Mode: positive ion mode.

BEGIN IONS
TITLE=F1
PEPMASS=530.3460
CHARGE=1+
189.1117 221 C9H17O4+
171.1011 348 C9H15O3+
153.0906 134 C9H13O2+
149.0956 281 C10H13O+
147.0800 42 C10H11O+
133.1007 999 C10H13+
129.0905 22
127.0750 54 C7H11O2+
125.0956 24
111.0800 68 C7H11O+
109.0644 28
91.0536 31
END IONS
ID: Ion C31H48NO6+, likely [M+NH4]+ of C31H44O6; structure open. Estimated probability 0.88. Eluted at 7.6 min.

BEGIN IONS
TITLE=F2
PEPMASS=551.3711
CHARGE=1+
483.3101 30
465.2990 21
427.2472 54 C26H35O5+
415.2472 56 C25H35O5+
413.2315 44 C25H33O5+
409.2362 47 C26H33O4+
397.2367 54 C25H33O4+
395.2222 51
359.1844 999 C21H27O5+
357.2052 136 C22H29O4+
347.1846 29
341.1741 442 C21H25O4+
339.1947 135 C22H27O3+
329.1739 22
323.1637 30
301.1431 51 C18H21O4+
293.1379 106 C16H21O5+
289.1430 26
283.1325 61 C18H19O3+
277.1430 87 C16H21O4+
275.1274 52 C16H19O4+
221.0806 83 C12H13O4+
219.1013 38
END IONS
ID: Ion C35H51O5+, likely [M+H]+ of C35H50O5; structure open. Estimated probability 0.75. Eluted at 7.6 min.

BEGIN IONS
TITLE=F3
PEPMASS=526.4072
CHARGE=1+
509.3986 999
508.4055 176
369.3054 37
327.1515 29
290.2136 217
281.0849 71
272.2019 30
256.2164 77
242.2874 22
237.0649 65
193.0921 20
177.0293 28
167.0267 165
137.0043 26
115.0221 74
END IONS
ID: Ion formula probably C30H56NO6+. A better scan would help confirm this. Some main peaks are unassigned, so the spectrum may be mixed. Eluted at 7.6 min.

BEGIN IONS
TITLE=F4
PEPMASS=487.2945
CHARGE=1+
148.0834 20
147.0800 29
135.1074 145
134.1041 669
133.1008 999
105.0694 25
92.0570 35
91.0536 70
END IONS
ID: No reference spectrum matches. Candidate ion formulas, none certain: C31H39N2O3+, score 0.18. By mass alone: 133.1008 C10H13+, 91.0536 C7H7+. Eluted at 7.6 min.

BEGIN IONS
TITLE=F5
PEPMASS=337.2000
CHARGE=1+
292.8627 24
281.0783 25
267.1342 22
219.1617 22
217.0855 29
171.1009 97 C9H15O3+
153.0903 187 C9H13O2+
149.0955 999 C10H13O+
141.0899 25
135.0802 37
133.1005 223 C10H13+
127.0748 155 C7H11O2+
125.0952 66 C8H13O+
123.0801 44 C8H11O+
115.0745 40 C6H11O2+
111.0800 197 C7H11O+
111.0430 45 C6H7O2+
109.0643 106 C7H9O+
107.0848 55 C8H11+
99.0803 29
99.0433 69 C5H7O2+
97.0645 35
95.0846 50 C7H11+
94.0597 21
93.0695 56 C7H9+
END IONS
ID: Ion formula probably C19H29O5+. The call may need more than this one scan. Estimated probability 0.65. Eluted at 7.7 min.

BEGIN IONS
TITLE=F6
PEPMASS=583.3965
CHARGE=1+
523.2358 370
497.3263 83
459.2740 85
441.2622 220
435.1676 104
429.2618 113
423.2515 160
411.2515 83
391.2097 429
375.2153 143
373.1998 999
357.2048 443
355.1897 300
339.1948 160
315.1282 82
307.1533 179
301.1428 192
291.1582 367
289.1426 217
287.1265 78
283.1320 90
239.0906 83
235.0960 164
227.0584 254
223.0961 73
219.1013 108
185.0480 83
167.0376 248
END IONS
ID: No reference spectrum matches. Candidate ion formulas, none certain: C36H55O6+, score 0.54. Under C36H55O6+: main product ions: 497.3263 C31H45O5+, 459.2740 C27H39O6+, 441.2622 C27H37O5+, 429.2618 C26H37O5+, 423.2515 C27H35O4+, 411.2515 C26H35O4+, 391.2097 C22H31O6+, 375.2153 C22H31O5+, 373.1998 C22H29O5+, 357.2048 C22H29O4+, 355.1897 C22H27O4+, 339.1948 C22H27O3+, 307.1533 C17H23O5+, 301.1428 C18H21O4+, 291.1582 C17H23O4+, 289.1426 C17H21O4+, 287.1265 C17H19O4+, 283.1320 C18H19O3+, 239.0906 C12H15O5+, 235.0960 C13H15O4+, 223.0961 C12H15O4+, 219.1013 C13H15O3+. Eluted at 7.7 min.

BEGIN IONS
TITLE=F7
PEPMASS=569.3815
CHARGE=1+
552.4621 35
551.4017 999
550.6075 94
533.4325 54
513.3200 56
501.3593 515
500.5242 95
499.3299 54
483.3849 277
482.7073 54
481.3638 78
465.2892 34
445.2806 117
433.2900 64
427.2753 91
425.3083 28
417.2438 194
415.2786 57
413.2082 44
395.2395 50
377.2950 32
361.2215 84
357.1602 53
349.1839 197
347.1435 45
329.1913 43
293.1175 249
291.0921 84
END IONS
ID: Composition C35H53O6+; not identified further. A better scan would help confirm this. Some main peaks are unassigned, so the spectrum may be mixed. Eluted at 7.7 min.

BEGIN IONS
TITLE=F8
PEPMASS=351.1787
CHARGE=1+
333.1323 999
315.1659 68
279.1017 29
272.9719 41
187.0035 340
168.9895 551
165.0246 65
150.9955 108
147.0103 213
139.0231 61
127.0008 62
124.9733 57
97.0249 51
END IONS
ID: Composition C19H27O6+; not identified further. A better scan would help confirm this. Some main peaks are unassigned, so the spectrum may be mixed. Eluted at 7.7 min.

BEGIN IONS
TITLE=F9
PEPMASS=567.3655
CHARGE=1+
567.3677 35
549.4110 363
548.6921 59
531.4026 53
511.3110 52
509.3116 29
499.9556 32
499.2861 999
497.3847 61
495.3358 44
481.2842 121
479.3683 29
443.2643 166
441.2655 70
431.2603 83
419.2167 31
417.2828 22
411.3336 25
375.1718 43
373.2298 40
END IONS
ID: Composition C35H51O6+; not identified further. A better scan would help confirm this. Some main peaks are unassigned, so the spectrum may be mixed. Eluted at 7.7 min.

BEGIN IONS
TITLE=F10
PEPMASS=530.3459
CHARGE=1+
189.1117 239 C9H17O4+
171.1012 350 C9H15O3+
153.0907 140 C9H13O2+
149.0957 301 C10H13O+
147.0801 34
133.1008 999 C10H13+
129.0905 20
127.0749 59 C7H11O2+
125.0956 27
111.0800 66 C7H11O+
109.0644 22
91.0537 30
END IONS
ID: Ion C31H48NO6+, likely [M+NH4]+ of C31H44O6; structure open. Estimated probability 0.88. Eluted at 7.7 min.

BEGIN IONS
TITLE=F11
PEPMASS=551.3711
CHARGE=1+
551.3692 36 precursor
483.3095 162 C30H43O5+
465.2988 73 C30H41O4+
427.2466 64 C26H35O5+
425.2673 42 C27H37O4+
415.2469 68 C25H35O5+
413.2308 39
409.2362 126 C26H33O4+
397.2367 63 C25H33O4+
395.2223 48
391.2257 59 C26H31O3+
369.2044 71 C23H29O4+
359.1842 999 C21H27O5+
357.2049 186 C22H29O4+
349.1786 41 C23H25O3+
345.2043 35
341.1739 479 C21H25O4+
339.1944 153 C22H27O3+
301.1427 194 C18H21O4+
299.1633 44 C19H23O3+
293.1374 72 C16H21O5+
289.1423 31
283.1324 61 C18H19O3+
277.1427 337 C16H21O4+
275.1632 34
275.1273 70 C16H19O4+
221.0803 103 C12H13O4+
219.1012 48 C13H15O3+
END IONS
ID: Ion C35H51O5+, likely [M+H]+ of C35H50O5; structure open. Estimated probability 0.74. Eluted at 7.7 min.

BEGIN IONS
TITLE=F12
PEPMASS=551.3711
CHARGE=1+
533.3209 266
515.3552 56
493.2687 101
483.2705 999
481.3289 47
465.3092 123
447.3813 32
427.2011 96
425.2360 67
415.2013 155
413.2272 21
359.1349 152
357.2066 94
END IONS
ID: Ion formula probably C35H51O5+. A better scan would help confirm this. Some main peaks are unassigned, so the spectrum may be mixed. Eluted at 7.7 min.

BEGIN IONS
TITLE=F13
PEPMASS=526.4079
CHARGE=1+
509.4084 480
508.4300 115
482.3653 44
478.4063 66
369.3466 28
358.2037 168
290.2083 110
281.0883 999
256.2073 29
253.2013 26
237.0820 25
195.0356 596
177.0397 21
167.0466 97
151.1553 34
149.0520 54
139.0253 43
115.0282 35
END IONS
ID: Composition C30H56NO6+; not identified further. A better scan would help confirm this. Eluted at 7.7 min.

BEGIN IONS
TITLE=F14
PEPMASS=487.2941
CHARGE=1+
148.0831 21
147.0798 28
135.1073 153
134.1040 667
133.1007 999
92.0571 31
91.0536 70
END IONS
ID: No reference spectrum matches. Candidate ion formulas, none certain: C31H39N2O3+, score 0.59. If right, neutral C31H38N2O3, [M+H]+. Under C31H39N2O3+: main product ions: 133.1007 C10H13+, 91.0536 C7H7+. Eluted at 7.8 min.

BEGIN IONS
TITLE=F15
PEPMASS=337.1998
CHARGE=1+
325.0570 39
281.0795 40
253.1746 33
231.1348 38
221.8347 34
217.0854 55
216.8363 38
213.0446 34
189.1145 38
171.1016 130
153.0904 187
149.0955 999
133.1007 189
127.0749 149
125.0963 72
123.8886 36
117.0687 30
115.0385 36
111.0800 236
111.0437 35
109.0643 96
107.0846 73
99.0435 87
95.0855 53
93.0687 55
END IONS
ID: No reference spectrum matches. Candidate ion formulas, none certain: C19H29O5+, score 0.73. If right, neutral C19H28O5, [M+H]+. Under C19H29O5+: fragment formulas: 171.1016 C9H15O3+, 153.0904 C9H13O2+, 149.0955 C10H13O+, 133.1007 C10H13+, 127.0749 C7H11O2+, 125.0963 C8H13O+, 111.0800 C7H11O+, 109.0643 C7H9O+, 107.0846 C8H11+, 99.0435 C5H7O2+, 95.0855 C7H11+, 93.0687 C7H9+. Eluted at 7.8 min.

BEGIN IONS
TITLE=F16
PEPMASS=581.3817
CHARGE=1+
581.3860 64 precursor
513.3201 169 C31H45O6+
509.3251 105 C32H45O5+
495.3097 77 C31H43O5+
441.2620 80 C27H37O5+
427.2465 120 C26H35O5+
409.2360 61 C26H33O4+
389.1942 302 C22H29O6+
373.1996 85 C22H29O5+
371.1842 161 C22H27O5+
359.1845 100 C21H27O5+
355.1895 138 C22H27O4+
353.1737 50 C22H25O4+
341.1734 64 C21H25O4+
309.1324 353 C16H21O6+
307.1532 183 C17H23O5+
293.1371 103 C16H21O5+
291.1581 102 C17H23O4+
291.1220 74 C16H19O5+
289.1428 128 C17H21O4+
251.0907 999 C13H15O5+
235.0957 87 C13H15O4+
217.0856 61 C13H13O3+
203.1788 61 C15H23+
179.0335 136 C9H7O4+
147.1165 79 C11H15+
135.1165 65 C10H15+
133.1007 66 C10H13+
END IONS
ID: Ion formula probably C36H53O6+. Estimated probability 0.58. Eluted at 7.8 min.

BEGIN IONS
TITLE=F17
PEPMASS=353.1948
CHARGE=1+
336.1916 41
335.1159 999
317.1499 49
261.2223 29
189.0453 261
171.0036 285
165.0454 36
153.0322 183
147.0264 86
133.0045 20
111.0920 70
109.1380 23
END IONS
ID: Composition C19H29O6+; not identified further. A better scan would help confirm this. Some main peaks are unassigned, so the spectrum may be mixed. Eluted at 7.8 min.

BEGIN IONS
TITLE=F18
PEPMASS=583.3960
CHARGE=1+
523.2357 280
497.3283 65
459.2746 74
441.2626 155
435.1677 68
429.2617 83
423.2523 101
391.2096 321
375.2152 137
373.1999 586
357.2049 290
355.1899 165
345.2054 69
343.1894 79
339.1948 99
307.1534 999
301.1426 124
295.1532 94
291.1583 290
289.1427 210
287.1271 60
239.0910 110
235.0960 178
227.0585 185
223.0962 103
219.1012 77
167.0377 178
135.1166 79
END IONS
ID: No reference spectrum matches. Candidate ion formulas, none certain: C36H55O6+, score 0.60. Under C36H55O6+: fragments: 459.2746 C27H39O6+, 441.2626 C27H37O5+, 429.2617 C26H37O5+, 423.2523 C27H35O4+, 391.2096 C22H31O6+, 375.2152 C22H31O5+, 373.1999 C22H29O5+, 357.2049 C22H29O4+, 355.1899 C22H27O4+, 345.2054 C21H29O4+, 343.1894 C21H27O4+, 339.1948 C22H27O3+, 307.1534 C17H23O5+, 301.1426 C18H21O4+, 295.1532 C16H23O5+, 291.1583 C17H23O4+, 289.1427 C17H21O4+, 287.1271 C17H19O4+, 239.0910 C12H15O5+, 235.0960 C13H15O4+, 223.0962 C12H15O4+, 219.1012 C13H15O3+, 135.1166 C10H15+. Eluted at 7.8 min.

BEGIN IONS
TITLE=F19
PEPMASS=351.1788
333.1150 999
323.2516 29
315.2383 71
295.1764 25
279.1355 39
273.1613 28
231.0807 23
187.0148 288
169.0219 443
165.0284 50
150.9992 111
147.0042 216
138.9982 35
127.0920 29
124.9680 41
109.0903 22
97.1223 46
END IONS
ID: Composition C19H27O6+; not identified further. A better scan would help confirm this. Some main peaks are unassigned, so the spectrum may be mixed. Eluted at 7.8 min.

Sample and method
Source given for the study: soil microbial community
Mass spectrometer: LTQ Orbitrap Velos Pro
Preparation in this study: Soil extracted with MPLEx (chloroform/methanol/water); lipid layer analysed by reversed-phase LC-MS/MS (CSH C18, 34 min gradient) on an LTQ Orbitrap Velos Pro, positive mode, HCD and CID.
Material: arid grassland soil
Treatment: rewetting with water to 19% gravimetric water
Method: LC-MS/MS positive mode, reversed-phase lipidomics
Time: 90 min after wet-up
Dataset: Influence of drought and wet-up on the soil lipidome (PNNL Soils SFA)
